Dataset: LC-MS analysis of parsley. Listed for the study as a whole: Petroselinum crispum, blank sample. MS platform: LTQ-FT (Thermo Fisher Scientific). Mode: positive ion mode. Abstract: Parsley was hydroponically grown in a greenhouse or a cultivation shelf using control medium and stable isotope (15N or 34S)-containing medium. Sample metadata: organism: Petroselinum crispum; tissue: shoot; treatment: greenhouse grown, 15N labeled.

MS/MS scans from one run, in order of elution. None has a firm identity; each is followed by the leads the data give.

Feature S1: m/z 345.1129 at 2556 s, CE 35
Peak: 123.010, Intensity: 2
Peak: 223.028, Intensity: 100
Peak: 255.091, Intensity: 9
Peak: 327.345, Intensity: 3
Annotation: No confident formula. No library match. The spectrum may be mixed.

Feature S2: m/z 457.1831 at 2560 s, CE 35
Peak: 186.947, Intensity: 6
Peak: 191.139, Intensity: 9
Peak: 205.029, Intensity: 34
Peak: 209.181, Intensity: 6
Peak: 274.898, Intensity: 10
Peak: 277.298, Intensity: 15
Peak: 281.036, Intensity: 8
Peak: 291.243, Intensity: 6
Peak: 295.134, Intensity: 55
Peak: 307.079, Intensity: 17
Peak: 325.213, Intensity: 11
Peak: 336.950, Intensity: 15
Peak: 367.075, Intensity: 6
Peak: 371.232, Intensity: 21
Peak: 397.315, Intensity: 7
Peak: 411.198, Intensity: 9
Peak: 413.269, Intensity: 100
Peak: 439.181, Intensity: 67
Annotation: Main product ions: 325.213 C20H30NaO2+, 307.079 C13H16NaO7+, 295.134 C19H19O3+. Tentative composition C23H30NaO8+. Much of the strong signal is not assigned to this ion.

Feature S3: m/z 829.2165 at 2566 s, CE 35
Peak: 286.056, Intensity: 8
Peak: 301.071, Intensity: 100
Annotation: Tentative composition C39H41O20+.
